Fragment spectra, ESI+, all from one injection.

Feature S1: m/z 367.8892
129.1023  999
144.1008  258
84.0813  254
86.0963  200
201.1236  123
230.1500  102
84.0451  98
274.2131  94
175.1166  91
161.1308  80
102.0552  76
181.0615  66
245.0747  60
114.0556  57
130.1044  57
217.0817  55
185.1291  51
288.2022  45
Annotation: Fragments with one fitting formula: 129.1023 C6H13N2O+, 102.0552 C4H8NO2+, 86.0963 C5H12N+, 84.0813 C5H10N+, 84.0451 C4H6NO+. Possible markers: 86.0963 (leucine or isoleucine immonium), 84.0813 (lysine or pipecolate immonium). Retention 2.9 min.

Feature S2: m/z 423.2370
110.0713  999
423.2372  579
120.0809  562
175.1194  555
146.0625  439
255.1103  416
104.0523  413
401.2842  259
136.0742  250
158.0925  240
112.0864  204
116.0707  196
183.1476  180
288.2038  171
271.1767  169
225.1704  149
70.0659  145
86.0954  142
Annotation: Fragments with one fitting formula: 120.0809 C8H10N+, 116.0707 C5H10NO2+, 112.0864 C5H10N3+, 86.0954 C5H12N+. Possible markers: 120.0809 (phenylalanine immonium). Retention 3.4 min.

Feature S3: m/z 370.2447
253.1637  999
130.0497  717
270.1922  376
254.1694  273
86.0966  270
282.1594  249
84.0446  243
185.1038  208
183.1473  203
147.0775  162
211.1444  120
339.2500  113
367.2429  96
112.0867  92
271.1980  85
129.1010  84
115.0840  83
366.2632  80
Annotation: Fragments with one fitting formula: 130.0497 C5H8NO3+, 112.0867 C5H10N3+, 86.0966 C5H12N+, 84.0446 C4H6NO+. Possible markers: 86.0966 (leucine or isoleucine immonium), 84.0446 (glutamate or glutamine fragment). Retention 3.1 min.

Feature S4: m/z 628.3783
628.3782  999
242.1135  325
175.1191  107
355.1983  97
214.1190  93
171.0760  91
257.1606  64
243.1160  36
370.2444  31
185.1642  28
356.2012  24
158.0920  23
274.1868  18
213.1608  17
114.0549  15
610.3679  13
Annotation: Ion C27H50N9O8+, likely [M+H]+ of C27H49N9O8; structure open. Likely class: Carboxylic acids and derivatives. Retention 3.0 min.
Peak formulas, by exact mass: 114.0549 C5H8NO2+; 158.0920 C6H12N3O2+; 171.0760 C7H11N2O3+; 175.1191 C6H15N4O2+; 185.1642 C10H21N2O+; 214.1190 C9H16N3O3+; 257.1606 C11H21N4O3+; 274.1868 C11H24N5O3+; 610.3679 C27H48N9O7+ loss of H2O; 628.3782 precursor

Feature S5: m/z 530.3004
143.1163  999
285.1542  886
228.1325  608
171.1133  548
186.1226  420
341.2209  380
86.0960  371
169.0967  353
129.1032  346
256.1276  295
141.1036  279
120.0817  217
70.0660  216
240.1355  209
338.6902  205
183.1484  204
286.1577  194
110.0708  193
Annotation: Fragments with one fitting formula: 110.0708 C5H8N3+, 86.0960 C5H12N+. Possible markers: 110.0708 (histidine immonium), 86.0960 (leucine or isoleucine immonium). Retention 3.6 min.

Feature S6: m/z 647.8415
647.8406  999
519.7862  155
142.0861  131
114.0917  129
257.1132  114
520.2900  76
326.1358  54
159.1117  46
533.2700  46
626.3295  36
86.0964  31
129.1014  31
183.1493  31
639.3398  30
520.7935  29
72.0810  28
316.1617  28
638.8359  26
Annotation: Fragments with one fitting formula: 142.0861 C7H12NO2+, 114.0917 C6H12NO+, 86.0964 C5H12N+, 72.0810 C4H10N+. Possible markers: 86.0964 (leucine or isoleucine immonium). Retention 3.2 min.

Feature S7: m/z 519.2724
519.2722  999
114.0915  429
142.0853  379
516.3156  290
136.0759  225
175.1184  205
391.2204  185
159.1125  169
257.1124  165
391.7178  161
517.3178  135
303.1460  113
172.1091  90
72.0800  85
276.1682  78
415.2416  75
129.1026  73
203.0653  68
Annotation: Fragments with one fitting formula: 159.1125 C7H15N2O2+, 136.0759 C8H10NO+, 129.1026 C6H13N2O+, 114.0915 C6H12NO+, 72.0800 C4H10N+. Possible markers: 136.0759 (tyrosine immonium). Retention 2.9 min.

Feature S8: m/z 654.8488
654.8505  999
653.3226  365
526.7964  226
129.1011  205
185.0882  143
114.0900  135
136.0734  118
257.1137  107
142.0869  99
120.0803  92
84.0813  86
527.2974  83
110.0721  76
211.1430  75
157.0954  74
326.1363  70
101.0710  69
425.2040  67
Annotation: Fragments with one fitting formula: 120.0803 C8H10N+, 101.0710 C4H9N2O+, 84.0813 C5H10N+. Possible markers: 120.0803 (phenylalanine immonium), 84.0813 (lysine or pipecolate immonium). Retention 3.4 min.

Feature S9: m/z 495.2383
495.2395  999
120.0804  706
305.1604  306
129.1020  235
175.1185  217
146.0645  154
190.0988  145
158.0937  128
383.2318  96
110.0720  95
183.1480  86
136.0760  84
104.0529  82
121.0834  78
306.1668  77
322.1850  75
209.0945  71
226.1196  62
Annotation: Ion C22H35N6O5S+, likely [M+H]+ of C22H34N6O5S; structure open. Retention 3.2 min.
Peak formulas, by exact mass: 104.0529 C4H10NS+; 120.0804 C8H10N+; 129.1020 C6H13N2O+; 136.0760 C8H10NO+; 175.1185 C6H15N4O2+; 183.1480 C10H19N2O+; 305.1604 C15H21N4O3+; 306.1668 C15H22N4O3+•; 322.1850 C15H24N5O3+; 383.2318 C21H29N5O2+•; 495.2395 precursor
Ranked candidates for C22H34N6O5S [M+H]+: CSCCC(NC(C)=O)C(=O)NC(Cc1ccccc1)C(=O)NC(CCCNC(=N)N)C(=O)O (in silico), p=0.12; none of these, p=0.88

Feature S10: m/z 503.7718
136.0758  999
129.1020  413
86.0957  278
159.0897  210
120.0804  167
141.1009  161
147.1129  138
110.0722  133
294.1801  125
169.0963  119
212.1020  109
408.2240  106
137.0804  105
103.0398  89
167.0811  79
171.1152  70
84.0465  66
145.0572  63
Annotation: Fragments with one fitting formula: 167.0811 C8H11N2O2+, 136.0758 C8H10NO+, 129.1020 C6H13N2O+, 120.0804 C8H10N+, 86.0957 C5H12N+. Possible markers: 136.0758 (tyrosine immonium), 120.0804 (phenylalanine immonium), 86.0957 (leucine or isoleucine immonium). Retention 3.2 min.

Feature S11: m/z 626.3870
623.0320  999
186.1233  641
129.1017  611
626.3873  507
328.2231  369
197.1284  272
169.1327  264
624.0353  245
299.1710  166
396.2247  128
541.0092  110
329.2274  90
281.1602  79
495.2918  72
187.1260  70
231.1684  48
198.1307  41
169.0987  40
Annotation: Ion C29H52N7O8+, likely [M+H]+ of C29H51N7O8; structure open. Retention 3.1 min.
Peak formulas, by exact mass: 129.1017 C6H13N2O+; 169.1327 C9H17N2O+; 186.1233 C8H16N3O2+; 197.1284 C10H17N2O2+; 626.3873 precursor

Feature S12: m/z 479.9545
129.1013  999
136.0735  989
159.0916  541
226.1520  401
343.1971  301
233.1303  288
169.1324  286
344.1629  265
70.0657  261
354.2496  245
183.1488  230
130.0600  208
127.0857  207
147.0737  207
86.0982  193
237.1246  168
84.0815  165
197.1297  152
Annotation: Fragments with one fitting formula: 159.0916 C10H11N2+, 70.0657 C4H8N+. Possible markers: 159.0916 (tryptophan immonium), 70.0657 (proline immonium). Retention 3.1 min.

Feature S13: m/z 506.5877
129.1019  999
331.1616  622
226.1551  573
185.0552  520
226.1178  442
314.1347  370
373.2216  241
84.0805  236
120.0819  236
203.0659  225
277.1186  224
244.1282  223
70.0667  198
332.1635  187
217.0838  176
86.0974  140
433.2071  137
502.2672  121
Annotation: Fragments with one fitting formula: 129.1019 C6H13N2O+, 84.0805 C5H10N+. Possible markers: 84.0805 (lysine or pipecolate immonium). Retention 3.0 min.

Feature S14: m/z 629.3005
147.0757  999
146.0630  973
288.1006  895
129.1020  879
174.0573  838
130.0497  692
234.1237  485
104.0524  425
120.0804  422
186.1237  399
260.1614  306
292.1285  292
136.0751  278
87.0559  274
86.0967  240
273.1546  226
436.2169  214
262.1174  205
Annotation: Fragments with one fitting formula: 147.0757 C5H11N2O3+, 130.0497 C5H8NO3+, 129.1020 C6H13N2O+, 120.0804 C8H10N+, 87.0559 C3H7N2O+, 86.0967 C5H12N+. Possible markers: 120.0804 (phenylalanine immonium), 86.0967 (leucine or isoleucine immonium). Retention 3.6 min.

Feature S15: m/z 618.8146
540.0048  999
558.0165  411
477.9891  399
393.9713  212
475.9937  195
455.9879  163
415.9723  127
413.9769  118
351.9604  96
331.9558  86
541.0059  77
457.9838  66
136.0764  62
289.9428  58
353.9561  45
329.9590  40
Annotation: Reads as inorganic or metal-containing ion. Retention 3.4 min.

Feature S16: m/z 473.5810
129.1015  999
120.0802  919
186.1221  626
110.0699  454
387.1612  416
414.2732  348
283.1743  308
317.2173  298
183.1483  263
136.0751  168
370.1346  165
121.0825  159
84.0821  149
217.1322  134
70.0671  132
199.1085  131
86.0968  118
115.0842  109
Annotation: Fragments with one fitting formula: 120.0802 C8H10N+, 86.0968 C5H12N+. Possible markers: 120.0802 (phenylalanine immonium). Retention 3.3 min.

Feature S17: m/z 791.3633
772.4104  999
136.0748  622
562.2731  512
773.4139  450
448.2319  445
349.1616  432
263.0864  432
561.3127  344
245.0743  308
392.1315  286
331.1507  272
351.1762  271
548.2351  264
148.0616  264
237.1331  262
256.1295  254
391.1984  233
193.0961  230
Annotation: No confident match or formula. Retention 3.1 min.

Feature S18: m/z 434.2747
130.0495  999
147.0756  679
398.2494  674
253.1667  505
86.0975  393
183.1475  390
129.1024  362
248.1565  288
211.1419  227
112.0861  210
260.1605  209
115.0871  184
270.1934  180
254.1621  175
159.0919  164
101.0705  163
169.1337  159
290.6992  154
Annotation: Fragments with one fitting formula: 169.1337 C9H17N2O+, 159.0919 C10H11N2+, 147.0756 C5H11N2O3+, 130.0495 C5H8NO3+, 129.1024 C6H13N2O+, 115.0871 C5H11N2O+, 112.0861 C5H10N3+, 101.0705 C4H9N2O+. Possible markers: 159.0919 (tryptophan immonium). Retention 3.3 min.

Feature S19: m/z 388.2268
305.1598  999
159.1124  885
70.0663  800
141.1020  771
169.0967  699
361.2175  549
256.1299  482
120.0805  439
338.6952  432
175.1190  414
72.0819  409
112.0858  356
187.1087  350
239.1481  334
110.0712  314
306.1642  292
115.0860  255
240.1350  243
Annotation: Fragments with one fitting formula: 141.1020 C7H13N2O+, 120.0805 C8H10N+, 115.0860 C5H11N2O+, 112.0858 C5H10N3+. Possible markers: 120.0805 (phenylalanine immonium). Retention 3.1 min.

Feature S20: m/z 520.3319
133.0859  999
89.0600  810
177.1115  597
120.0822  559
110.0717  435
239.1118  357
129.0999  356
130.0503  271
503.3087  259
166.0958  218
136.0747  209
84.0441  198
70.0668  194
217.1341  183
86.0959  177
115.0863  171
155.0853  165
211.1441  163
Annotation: Best ion formula, uncertain: C22H50NO12+. Likely class: Organooxygen compounds. Retention 3.2 min.
Peak formulas, by exact mass: 89.0600 C4H9O2+; 133.0859 C6H13O3+; 155.0853 C12H11+; 177.1115 C8H17O4+; 239.1118 C9H19O7+

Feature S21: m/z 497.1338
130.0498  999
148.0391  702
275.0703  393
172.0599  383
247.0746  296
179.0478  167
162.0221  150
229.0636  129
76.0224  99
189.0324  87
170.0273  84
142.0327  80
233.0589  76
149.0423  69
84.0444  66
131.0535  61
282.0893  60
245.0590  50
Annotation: Ion C20H25N4O9S+, likely [M+H]+ of C20H24N4O9S; structure open. Likely class: Carboxylic acids and derivatives. Retention 3.0 min.
Peak formulas, by exact mass: 76.0224 C2H6NS+; 84.0444 C4H6NO+; 130.0498 C5H8NO3+; 142.0327 C6H8NOS+; 148.0391 C8H6NO2+; 162.0221 C5H8NO3S+; 170.0273 C7H8NO2S+; 172.0599 C7H10NO4+; 282.0893 C12H16N3O3S+
Ranked candidates for C20H24N4O9S [M+H]+: CC(=O)NC(CCC(=O)NC(CSC(=O)c1ccccc1NC=O)C(=O)NCC(=O)O)C(=O)O (in silico), p=0.10; none of these, p=0.90

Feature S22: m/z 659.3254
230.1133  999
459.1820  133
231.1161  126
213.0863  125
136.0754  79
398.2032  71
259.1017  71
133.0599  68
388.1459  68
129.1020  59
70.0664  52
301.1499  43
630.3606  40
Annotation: Fragments with one fitting formula: 136.0754 C8H10NO+, 129.1020 C6H13N2O+. Retention 2.9 min.

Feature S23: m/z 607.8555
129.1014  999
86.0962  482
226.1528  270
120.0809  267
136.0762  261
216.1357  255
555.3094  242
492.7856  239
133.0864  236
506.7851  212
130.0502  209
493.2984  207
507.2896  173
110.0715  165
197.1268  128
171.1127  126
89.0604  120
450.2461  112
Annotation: Fragments with one fitting formula: 171.1127 C8H15N2O2+, 133.0864 C6H13O3+, 130.0502 C5H8NO3+, 120.0809 C8H10N+, 86.0962 C5H12N+. Possible markers: 133.0864 (polyethylene glycol unit), 120.0809 (phenylalanine immonium), 86.0962 (leucine or isoleucine immonium). Retention 3.4 min.

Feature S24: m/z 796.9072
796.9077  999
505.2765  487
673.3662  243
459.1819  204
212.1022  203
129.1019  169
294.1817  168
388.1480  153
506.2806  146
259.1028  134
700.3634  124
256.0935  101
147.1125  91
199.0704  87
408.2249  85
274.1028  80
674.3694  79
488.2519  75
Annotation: Fragments with one fitting formula: 147.1125 C6H15N2O2+. Retention 3.2 min.

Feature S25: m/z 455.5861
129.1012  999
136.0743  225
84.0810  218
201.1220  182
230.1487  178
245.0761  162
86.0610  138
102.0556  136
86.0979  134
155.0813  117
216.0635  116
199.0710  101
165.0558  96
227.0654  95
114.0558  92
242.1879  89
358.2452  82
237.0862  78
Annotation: Fragments with one fitting formula: 155.0813 C7H11N2O2+, 84.0810 C5H10N+. Possible markers: 84.0810 (lysine or pipecolate immonium). Retention 3.0 min.

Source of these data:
Sample origin: Mus musculus
Mass spectrometer: impact
Method: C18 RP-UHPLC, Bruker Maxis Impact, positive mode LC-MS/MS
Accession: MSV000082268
